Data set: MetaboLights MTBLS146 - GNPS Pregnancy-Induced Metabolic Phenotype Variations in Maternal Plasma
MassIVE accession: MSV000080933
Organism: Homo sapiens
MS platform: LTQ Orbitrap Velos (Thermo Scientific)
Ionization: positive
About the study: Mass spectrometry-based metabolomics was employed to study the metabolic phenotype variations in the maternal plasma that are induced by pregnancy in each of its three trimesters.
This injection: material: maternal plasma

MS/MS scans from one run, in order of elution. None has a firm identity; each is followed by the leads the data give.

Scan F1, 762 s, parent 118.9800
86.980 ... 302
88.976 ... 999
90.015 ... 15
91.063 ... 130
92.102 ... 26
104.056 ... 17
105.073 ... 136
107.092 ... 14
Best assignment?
Reads as inorganic or metal-containing ion. This scan alone may not settle the call. (p = 0.78)

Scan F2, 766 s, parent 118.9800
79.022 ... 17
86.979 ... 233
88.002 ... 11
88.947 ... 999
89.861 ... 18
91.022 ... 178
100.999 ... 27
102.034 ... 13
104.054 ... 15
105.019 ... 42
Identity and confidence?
Reads as inorganic or metal-containing ion. This scan alone may not settle the call. (p = 0.78)

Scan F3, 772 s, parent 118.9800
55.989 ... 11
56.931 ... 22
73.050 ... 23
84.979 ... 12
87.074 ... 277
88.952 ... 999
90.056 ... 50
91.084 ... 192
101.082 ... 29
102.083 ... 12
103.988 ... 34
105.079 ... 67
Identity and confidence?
Reads as inorganic or metal-containing ion. This scan alone may not settle the call. (p = 0.78)

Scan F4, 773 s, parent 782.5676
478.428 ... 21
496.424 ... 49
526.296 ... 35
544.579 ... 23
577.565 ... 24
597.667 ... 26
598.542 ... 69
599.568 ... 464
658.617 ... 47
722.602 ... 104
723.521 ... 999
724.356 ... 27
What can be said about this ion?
A weak lead: PC 36:4, C44H80NO8P, [M+H]+. This scan alone may not settle the call. (p = 0.68).
Peaks: 658.617: C43H80NO3+

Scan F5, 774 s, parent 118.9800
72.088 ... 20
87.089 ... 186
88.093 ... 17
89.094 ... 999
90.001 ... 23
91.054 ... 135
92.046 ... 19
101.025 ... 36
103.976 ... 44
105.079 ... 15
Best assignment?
Reads as inorganic or metal-containing ion. This scan alone may not settle the call. (p = 0.78)

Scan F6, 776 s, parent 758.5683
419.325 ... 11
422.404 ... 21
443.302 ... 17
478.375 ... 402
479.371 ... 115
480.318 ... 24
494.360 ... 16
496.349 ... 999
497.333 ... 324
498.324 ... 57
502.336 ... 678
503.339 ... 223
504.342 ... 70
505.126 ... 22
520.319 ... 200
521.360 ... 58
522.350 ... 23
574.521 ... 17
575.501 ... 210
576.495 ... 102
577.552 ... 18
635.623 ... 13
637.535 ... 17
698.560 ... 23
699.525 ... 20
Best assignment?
Best ion formula, uncertain: C42H81NO8P+. This scan alone may not settle the call.

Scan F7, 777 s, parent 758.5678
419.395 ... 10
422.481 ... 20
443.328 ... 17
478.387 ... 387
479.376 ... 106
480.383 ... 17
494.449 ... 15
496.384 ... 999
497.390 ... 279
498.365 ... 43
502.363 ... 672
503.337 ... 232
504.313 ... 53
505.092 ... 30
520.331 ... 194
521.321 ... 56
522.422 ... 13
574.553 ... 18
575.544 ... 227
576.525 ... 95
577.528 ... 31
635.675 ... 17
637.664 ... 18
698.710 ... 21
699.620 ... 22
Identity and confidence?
Best ion formula, uncertain: C42H81NO8P+. This scan alone may not settle the call. (p = 0.86).
Peaks: 478.387: C29H52NO4+; 479.376: C29H51O5+; 502.363: C27H53NO5P+; 504.313: C25H47NO7P+; 521.321: C26H50O8P+; 575.544: C38H71O3+

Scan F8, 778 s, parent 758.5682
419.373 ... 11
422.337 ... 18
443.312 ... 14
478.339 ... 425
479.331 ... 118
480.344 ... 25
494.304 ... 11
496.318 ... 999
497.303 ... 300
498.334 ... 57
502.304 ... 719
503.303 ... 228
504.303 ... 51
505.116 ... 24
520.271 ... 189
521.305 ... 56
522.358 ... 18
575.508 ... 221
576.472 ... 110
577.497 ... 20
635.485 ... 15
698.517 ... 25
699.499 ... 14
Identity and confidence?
Best ion formula, uncertain: C42H81NO8P+. This scan alone may not settle the call. (p = 0.77).
Peaks: 498.334: C27H49NO5P+; 575.508: C37H67O4+

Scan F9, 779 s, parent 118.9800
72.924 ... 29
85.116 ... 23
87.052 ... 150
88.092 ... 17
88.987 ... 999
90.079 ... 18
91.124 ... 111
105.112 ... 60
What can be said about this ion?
Reads as inorganic or metal-containing ion. This scan alone may not settle the call. (p = 0.78)

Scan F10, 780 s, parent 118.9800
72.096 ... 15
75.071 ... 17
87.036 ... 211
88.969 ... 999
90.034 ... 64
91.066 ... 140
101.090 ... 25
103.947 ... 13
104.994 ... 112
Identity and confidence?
Reads as inorganic or metal-containing ion. This scan alone may not settle the call. (p = 0.78)

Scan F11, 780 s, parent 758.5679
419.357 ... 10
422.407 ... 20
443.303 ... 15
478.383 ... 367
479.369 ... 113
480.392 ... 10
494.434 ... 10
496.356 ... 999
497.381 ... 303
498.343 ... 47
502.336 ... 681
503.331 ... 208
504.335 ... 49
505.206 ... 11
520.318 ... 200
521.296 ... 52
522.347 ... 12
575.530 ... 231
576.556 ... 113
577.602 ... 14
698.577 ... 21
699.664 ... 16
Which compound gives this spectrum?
Best ion formula, uncertain: C42H81NO8P+. This scan alone may not settle the call. (p = 0.56).
Peaks: 496.356: C28H51NO4P+

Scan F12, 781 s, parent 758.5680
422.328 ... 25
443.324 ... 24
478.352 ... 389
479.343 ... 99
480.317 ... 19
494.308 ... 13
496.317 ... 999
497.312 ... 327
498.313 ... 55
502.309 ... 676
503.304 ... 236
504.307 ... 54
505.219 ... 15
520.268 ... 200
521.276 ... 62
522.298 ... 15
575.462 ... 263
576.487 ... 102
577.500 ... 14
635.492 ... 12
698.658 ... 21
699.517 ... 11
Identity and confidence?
Best ion formula, uncertain: C42H81NO8P+. This scan alone may not settle the call. (p = 0.78).
Peaks: 478.352: C28H48NO5+; 575.462: C36H63O5+

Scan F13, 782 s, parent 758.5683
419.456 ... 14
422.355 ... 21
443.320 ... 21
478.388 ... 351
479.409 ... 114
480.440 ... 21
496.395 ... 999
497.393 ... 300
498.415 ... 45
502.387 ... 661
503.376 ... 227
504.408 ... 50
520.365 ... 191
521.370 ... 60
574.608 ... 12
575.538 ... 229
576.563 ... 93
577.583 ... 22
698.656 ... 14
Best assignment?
Likely the lipid PC 34:2 (C42H80NO8P, [M+H]+). This scan alone may not settle the call. (p = 0.83).
Peaks: 478.388: C29H52NO4+; 479.409: C30H55O4+; 497.393: C26H58O6P+; 498.415: C29H56NO5+; 504.408: C31H54NO4+; 575.538: C38H71O3+

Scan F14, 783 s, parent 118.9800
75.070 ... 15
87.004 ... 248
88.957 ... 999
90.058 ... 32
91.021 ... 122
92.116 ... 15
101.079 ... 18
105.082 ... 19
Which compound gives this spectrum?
Reads as inorganic or metal-containing ion. This scan alone may not settle the call. (p = 0.78)

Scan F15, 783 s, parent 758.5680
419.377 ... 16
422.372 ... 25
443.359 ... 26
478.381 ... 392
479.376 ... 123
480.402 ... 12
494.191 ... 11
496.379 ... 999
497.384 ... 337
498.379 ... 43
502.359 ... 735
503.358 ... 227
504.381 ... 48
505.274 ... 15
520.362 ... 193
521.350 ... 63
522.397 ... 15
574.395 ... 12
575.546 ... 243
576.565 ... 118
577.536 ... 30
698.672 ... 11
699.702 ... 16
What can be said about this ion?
A weak lead: PC 34:2, C42H80NO8P, [M+H]+. This scan alone may not settle the call. (p = 0.55).
Peaks: 479.376: C29H51O5+; 496.379: C25H55NO6P+; 504.381: C27H55NO5P+

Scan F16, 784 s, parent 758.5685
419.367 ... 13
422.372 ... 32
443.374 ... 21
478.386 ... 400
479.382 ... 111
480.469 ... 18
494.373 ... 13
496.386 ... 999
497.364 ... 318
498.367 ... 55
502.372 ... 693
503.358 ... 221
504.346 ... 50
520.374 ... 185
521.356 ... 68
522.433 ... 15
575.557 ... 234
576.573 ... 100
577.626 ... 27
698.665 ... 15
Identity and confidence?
Best ion formula, uncertain: C42H81NO8P+.
